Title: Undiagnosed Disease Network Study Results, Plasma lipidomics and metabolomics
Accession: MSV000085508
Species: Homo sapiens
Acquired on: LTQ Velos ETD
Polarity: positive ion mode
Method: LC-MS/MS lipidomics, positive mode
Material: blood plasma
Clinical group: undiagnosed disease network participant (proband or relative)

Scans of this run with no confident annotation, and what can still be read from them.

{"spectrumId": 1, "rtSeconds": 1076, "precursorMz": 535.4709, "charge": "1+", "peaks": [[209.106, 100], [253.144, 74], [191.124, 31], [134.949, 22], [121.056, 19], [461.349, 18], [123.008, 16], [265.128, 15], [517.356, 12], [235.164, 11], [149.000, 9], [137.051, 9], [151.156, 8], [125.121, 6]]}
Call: The ion is C34H63O4+. A better scan would help confirm this. Much of the strong signal is not assigned to this ion.

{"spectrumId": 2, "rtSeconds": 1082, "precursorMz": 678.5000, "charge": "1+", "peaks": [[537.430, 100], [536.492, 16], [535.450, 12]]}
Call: Reads as inorganic or metal-containing ion. A better scan would help confirm this. (p = 0.78)

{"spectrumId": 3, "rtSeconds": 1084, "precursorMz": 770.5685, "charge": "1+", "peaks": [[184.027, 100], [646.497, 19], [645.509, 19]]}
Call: Tentative composition C43H81NO8P+. A better scan would help confirm this.
